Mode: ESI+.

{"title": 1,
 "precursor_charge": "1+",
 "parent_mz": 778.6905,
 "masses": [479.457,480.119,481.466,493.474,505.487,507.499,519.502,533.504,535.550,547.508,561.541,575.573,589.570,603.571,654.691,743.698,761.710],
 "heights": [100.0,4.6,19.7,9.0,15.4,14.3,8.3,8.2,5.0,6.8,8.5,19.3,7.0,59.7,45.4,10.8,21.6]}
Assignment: The ion is C48H92NO6+. This scan alone may not settle the call. RT = 4028 s

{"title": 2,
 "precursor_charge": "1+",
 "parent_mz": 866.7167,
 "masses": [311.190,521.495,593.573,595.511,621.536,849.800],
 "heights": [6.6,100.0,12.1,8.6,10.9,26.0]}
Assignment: Tentative composition C55H96NO6+. Class: Glycerolipids. Estimated probability 0.76. RT = 4030 s.
Peak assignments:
  521.495 = C37H63N+•

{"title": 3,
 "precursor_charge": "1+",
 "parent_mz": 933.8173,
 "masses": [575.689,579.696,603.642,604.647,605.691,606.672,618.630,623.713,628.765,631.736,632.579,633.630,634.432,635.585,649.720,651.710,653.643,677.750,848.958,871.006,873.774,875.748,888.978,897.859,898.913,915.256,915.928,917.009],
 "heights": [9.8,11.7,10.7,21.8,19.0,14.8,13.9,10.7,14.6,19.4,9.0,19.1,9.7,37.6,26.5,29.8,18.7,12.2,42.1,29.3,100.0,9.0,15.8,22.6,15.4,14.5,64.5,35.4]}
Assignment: Tentative composition C57H109N2O7+. Another ion of the same compound would help confirm this. RT = 4031 s

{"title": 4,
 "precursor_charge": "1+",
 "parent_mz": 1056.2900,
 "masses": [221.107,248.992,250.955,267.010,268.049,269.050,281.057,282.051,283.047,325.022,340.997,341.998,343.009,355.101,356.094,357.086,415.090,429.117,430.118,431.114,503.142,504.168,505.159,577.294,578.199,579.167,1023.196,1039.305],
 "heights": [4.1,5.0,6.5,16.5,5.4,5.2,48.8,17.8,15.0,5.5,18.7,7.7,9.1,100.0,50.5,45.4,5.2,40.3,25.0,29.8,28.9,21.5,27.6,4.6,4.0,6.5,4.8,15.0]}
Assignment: Likely siloxane background ion. This scan alone may not settle the call. Estimated probability 0.93. RT = 4043 s

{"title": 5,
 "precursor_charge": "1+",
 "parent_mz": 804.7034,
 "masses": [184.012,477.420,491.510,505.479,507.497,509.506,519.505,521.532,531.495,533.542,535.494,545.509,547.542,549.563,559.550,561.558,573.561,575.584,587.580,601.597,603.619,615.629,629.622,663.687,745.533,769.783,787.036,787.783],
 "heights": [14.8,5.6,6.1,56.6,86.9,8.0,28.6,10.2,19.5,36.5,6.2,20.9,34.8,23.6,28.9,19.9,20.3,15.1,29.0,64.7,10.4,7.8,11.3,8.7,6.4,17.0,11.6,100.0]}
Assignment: Tentative composition C50H94NO6+. RT = 4045 s

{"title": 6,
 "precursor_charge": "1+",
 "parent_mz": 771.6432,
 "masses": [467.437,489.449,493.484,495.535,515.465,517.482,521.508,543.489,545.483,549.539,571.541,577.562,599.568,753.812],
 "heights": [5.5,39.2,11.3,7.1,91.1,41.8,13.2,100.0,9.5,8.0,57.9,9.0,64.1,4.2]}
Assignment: The ion is C47H88NaO6+. Class: Glycerolipids. This scan alone may not settle the call. Estimated probability 0.94. RT = 4056 s.
Peak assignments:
  489.449 = C29H61O5+
  515.465 = C31H63O5+
  517.482 = C31H65O5+

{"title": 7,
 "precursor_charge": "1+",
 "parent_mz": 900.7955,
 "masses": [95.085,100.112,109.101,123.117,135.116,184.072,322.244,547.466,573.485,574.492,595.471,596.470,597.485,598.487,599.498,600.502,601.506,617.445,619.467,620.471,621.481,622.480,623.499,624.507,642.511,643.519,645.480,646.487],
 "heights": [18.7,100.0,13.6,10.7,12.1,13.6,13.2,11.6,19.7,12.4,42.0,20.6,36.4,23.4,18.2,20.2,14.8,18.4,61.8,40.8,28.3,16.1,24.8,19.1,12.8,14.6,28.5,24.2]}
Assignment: Tentative composition C57H106NO6+. RT = 4069 s

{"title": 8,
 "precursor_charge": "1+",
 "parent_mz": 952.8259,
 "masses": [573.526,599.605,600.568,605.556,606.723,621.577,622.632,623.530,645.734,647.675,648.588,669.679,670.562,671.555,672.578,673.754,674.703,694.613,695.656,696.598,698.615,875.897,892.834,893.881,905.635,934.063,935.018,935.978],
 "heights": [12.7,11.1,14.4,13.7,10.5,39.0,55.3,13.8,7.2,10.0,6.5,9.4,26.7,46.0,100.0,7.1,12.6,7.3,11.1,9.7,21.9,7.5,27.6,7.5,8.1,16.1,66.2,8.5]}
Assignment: Tentative composition C61H110NO6+. RT = 4090 s

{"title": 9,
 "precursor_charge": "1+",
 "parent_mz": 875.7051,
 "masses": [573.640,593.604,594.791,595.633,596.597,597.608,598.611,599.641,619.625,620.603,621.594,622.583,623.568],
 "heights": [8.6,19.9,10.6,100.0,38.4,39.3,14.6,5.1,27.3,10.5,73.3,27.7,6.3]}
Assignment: The ion is C55H96NaO6+. This scan alone may not settle the call. RT = 4099 s

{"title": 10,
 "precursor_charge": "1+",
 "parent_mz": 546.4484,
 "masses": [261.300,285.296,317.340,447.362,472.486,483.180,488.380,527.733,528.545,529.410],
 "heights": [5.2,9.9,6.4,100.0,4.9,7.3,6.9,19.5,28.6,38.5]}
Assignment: Tentative composition C34H60NO4+. Estimated probability 0.80. RT = 4106 s.
Peak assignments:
  447.362 = C32H47O+

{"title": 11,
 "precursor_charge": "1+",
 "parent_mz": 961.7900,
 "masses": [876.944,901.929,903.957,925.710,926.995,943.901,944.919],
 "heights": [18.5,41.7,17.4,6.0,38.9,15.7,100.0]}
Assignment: Tentative composition C61H105N2O6+. Another ion of the same compound would help confirm this. Some main peaks are unassigned, so the spectrum may be mixed. RT = 4110 s

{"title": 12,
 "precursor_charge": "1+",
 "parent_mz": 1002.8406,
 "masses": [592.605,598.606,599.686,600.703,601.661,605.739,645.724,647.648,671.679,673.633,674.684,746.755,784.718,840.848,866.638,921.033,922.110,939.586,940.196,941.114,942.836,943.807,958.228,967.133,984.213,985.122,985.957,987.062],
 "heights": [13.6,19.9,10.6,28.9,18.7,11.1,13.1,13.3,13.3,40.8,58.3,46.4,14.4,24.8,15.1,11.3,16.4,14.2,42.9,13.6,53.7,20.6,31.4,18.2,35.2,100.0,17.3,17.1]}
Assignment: Tentative composition C65H112NO6+. RT = 4116 s

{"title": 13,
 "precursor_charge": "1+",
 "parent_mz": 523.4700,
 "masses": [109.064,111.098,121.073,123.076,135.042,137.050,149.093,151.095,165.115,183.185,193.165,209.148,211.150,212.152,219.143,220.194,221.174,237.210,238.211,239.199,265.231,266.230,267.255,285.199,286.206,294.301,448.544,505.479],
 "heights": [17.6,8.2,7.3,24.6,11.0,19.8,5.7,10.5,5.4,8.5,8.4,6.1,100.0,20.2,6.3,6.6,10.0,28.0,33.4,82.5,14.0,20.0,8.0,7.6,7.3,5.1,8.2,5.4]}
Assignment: The ion is C33H63O4+. This scan alone may not settle the call. RT = 4127 s

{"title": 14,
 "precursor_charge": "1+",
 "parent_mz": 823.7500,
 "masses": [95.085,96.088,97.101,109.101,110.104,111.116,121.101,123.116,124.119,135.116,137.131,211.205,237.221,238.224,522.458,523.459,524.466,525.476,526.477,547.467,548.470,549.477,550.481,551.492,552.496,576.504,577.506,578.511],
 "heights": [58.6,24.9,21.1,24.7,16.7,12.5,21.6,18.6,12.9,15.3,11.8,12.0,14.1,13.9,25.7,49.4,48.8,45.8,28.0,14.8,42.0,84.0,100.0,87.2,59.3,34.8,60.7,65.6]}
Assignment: Tentative composition C51H100NO6+. What was isolated is the M+1 isotope of that ion. Estimated probability 0.81. RT = 4131 s

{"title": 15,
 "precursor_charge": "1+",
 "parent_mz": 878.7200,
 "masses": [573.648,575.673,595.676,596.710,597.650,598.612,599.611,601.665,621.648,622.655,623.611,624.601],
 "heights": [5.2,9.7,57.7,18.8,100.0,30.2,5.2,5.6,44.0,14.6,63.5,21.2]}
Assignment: Tentative composition C56H96NO6+. RT = 4144 s

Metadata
Sample origin: Mus musculus
Instrument: LTQ Orbitrap Velos
Run details: material: lung; method: lipidomics LC-MS/MS positive mode, LTQ Orbitrap Velos; time: 1 days
Dataset: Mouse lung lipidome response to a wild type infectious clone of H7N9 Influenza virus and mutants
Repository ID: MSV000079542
